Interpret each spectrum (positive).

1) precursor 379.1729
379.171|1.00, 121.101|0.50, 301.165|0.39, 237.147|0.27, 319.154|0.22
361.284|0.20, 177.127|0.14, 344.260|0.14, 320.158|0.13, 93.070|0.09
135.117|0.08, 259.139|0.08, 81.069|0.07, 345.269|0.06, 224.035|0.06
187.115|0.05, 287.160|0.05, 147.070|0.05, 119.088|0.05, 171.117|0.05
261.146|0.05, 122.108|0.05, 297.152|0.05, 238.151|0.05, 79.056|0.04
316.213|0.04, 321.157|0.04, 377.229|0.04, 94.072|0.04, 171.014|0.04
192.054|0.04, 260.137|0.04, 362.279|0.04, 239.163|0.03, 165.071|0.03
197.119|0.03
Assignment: Small ions: 171.117 C13H15+, 135.117 C10H15+, 121.101 C9H13+, 93.070 C7H9+, 81.069 C6H9+. Ranked ion formulas (unconfirmed): C18H28NaO7+, score 0.10. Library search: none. Retention time: 275 s.

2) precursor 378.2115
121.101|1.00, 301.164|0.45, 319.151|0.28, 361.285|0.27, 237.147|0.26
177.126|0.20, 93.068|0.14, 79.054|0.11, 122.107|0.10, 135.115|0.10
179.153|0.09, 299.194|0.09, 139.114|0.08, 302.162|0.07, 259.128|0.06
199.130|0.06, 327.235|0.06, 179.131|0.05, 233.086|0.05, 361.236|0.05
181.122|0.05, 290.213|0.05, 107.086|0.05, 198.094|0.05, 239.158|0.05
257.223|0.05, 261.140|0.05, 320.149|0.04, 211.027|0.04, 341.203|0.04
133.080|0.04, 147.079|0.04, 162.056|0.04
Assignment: Assigned ions: 301.164 C15H25O6+, 237.147 C14H21O3+, 181.122 C11H17O2+, 147.079 C10H11O+, 121.101 C9H13+, 79.054 C6H7+. Best ion formula, uncertain: C17H32NO8+. Retention time: 276 s.

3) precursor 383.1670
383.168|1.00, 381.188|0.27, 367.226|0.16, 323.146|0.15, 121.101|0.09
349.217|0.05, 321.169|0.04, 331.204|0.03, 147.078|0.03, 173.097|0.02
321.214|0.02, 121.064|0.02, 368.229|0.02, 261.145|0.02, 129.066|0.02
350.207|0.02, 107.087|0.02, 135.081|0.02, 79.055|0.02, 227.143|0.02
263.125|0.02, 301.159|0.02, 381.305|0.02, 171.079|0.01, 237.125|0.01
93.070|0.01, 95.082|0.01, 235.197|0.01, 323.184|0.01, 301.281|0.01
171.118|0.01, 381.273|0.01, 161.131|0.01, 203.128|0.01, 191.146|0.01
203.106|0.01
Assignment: Precursor loses C2H4O2 to 323.146. Peaks explained: 261.145 C14H22NaO3+, 227.143 C16H19O+, 147.078 C8H12NaO+, 121.101 C9H13+, 121.064 C8H9O+, 79.055 C6H7+. Best ion formula, uncertain: C17H28NaO8+. Retention time: 276 s.

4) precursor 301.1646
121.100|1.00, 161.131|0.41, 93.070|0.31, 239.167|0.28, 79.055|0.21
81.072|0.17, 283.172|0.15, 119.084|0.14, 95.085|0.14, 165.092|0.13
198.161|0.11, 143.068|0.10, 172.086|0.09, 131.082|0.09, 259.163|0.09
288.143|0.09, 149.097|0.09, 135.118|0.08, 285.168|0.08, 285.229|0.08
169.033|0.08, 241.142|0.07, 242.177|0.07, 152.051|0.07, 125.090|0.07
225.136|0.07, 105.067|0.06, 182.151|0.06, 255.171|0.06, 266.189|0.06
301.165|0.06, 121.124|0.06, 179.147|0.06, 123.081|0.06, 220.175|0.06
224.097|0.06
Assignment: Precursor loses C6H12O6 to 121.100. Ion formula C15H25O6+; adduct and structure open. This scan alone may not settle the call. Retention time: 277 s.

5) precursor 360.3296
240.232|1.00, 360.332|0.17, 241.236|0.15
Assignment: [M]+ of C20H43N2O3; a weak lead is CCCCCCCCCCCC(=O)NCCC[N+](C)(C)CC(O)CO or something close to it. Likely class: Fatty Acyls. The selected precursor is its M+1 isotope peak. Retention time: 278 s.

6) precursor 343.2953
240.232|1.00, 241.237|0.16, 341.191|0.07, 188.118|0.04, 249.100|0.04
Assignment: Ion formula C19H39N2O3+; adduct and structure open. Likely class: Carboxylic acids and derivatives. This scan alone may not settle the call. Retention time: 279 s.

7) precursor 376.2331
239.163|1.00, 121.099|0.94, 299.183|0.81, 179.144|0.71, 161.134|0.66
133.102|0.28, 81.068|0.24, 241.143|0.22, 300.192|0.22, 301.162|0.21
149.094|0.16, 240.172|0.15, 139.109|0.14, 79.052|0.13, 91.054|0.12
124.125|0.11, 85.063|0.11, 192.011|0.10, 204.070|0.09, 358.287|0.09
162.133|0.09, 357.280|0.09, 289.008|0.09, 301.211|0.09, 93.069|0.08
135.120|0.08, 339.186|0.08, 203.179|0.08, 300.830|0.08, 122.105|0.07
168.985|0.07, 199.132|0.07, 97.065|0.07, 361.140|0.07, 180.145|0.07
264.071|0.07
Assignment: Ion formula C18H34NO7+; adduct and structure open. This scan alone may not settle the call. Retention time: 279 s.

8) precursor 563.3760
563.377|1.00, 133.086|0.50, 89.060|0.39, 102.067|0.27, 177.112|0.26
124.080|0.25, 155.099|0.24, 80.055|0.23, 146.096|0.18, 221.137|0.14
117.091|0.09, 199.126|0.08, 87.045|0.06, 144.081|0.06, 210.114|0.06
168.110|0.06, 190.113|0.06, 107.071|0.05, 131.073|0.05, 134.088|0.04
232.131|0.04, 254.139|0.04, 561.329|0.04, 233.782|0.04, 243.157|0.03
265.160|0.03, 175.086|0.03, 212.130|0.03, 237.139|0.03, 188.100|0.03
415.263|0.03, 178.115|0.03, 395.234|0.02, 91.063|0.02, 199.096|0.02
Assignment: Likely PPG (9), CC(O)COC(C)COC(C)COC(C)COC(C)COC(C)COC(C)COC(C)COC(C)CO (C27H56O10, [M+Na]+). This ion alone may not settle the call. Retention time: 280 s.

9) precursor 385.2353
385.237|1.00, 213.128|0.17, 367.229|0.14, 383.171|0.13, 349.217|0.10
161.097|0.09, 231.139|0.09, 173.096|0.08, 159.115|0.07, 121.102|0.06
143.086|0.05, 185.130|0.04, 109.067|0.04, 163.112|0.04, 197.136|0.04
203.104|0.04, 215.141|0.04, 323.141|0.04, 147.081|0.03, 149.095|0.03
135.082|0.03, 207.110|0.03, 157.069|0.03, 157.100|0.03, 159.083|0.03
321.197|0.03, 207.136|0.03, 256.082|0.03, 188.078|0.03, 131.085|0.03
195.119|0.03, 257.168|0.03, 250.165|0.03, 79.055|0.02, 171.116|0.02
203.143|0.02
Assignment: Ion formula C24H33O4+; adduct and structure open. This scan alone may not settle the call. Retention time: 281 s.

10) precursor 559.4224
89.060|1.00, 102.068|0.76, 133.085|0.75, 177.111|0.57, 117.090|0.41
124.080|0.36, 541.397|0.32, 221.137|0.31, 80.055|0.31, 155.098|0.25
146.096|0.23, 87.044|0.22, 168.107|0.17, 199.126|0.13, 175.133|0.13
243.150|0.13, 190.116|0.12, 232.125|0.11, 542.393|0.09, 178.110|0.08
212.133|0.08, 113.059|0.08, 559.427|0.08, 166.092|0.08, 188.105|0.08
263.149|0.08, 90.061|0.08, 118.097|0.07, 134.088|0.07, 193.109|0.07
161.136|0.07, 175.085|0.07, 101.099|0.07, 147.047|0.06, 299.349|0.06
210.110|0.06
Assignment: Small ions: 146.096 C10H12N+, 118.097 C4H12N3O+, 89.060 C4H9O2+, 87.044 C4H7O2+. No confident formula. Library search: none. Retention time: 281 s.

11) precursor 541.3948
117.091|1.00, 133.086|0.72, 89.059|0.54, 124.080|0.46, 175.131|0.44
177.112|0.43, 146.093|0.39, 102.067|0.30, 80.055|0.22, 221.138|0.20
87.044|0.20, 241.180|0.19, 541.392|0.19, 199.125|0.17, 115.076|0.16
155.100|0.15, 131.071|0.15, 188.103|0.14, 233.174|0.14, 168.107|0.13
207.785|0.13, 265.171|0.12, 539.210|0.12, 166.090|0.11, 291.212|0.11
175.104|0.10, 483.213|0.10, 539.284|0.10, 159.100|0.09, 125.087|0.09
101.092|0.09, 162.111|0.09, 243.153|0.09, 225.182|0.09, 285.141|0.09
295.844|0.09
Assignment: Best ion formula, uncertain: C27H57O10+. This scan alone may not settle the call. Retention time: 282 s.
Ranked candidates for C27H56O10 [M+H]+: CCCCCCCCCOCCOCCOCCOCCOCCOCCOCCOCCOCCO (7%); PPG (9), CC(O)COC(C)COC(C)COC(C)COC(C)COC(C)COC(C)COC(C)COC(C)CO (3%); not listed (90%)

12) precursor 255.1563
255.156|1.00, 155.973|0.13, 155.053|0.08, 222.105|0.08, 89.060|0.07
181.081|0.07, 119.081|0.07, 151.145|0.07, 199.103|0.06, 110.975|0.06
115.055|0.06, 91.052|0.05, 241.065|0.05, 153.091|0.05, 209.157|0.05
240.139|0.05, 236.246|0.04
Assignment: Best ion formula, uncertain: C12H24NaO4+. This scan alone may not settle the call. Retention time: 282 s.

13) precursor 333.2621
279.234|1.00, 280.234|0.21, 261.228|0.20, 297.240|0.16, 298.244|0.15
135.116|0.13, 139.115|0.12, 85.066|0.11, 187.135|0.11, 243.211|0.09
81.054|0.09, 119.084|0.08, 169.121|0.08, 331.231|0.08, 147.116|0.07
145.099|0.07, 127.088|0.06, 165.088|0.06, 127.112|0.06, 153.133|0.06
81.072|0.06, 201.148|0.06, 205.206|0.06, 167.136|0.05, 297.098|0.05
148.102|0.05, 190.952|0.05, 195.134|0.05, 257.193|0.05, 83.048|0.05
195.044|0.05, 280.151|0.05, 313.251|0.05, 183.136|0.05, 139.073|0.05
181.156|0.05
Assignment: Precursor loses 2 H2O to 297.240. Fragment formulas: 297.240 C18H33O3+, 135.116 C10H15+, 85.066 C5H9O+. Best ion formula, uncertain: C18H37O5+. Retention time: 284 s.

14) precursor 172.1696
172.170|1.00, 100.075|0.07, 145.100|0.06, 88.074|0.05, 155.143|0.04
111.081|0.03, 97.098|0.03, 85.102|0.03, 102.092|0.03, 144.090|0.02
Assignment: Precursor loses NH3 to 155.143. Fragment formulas: 155.143 C10H19O+, 102.092 C5H12NO+, 100.075 C5H10NO+. C10H22NO+; most likely C10H21NO as [M+H]+. No structure assigned. Retention time: 285 s.

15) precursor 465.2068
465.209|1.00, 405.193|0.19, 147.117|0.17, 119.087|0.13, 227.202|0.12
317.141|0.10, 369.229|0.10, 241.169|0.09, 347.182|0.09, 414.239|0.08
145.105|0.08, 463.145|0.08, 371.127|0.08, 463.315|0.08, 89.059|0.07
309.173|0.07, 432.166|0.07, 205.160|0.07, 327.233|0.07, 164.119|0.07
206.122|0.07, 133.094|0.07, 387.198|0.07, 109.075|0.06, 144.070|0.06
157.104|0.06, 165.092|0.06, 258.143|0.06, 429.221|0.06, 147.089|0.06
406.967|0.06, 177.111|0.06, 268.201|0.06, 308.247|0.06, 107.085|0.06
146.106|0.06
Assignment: Best ion formula, uncertain: C22H34NaO9+. This scan alone may not settle the call. Retention time: 288 s.

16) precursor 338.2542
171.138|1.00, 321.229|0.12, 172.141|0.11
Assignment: Likely 2-[2-[2-(2-hydroxyethoxy)ethoxy]ethoxy]ethyl octanoate, CCCCCCCC(=O)OCCOCCOCCOCCO (C16H32O6, [M+NH4]+). Likely class: Fatty Acyls. Retention time: 289 s.
Ranked candidates for C16H32O6 [M+NH4]+: 2-[2-[2-(2-hydroxyethoxy)ethoxy]ethoxy]ethyl octanoate, CCCCCCCC(=O)OCCOCCOCCOCCO (70%); CCCCC(CC)C(=O)OCCOCCOCCOCCO (4%); not listed (26%)

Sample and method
Organism: Homo sapiens
Instrument: maXis
Study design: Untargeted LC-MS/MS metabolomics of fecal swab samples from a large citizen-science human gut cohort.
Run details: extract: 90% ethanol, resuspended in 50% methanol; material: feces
Title: AmericanGut3K dataset
Keywords: Fecal
Accession: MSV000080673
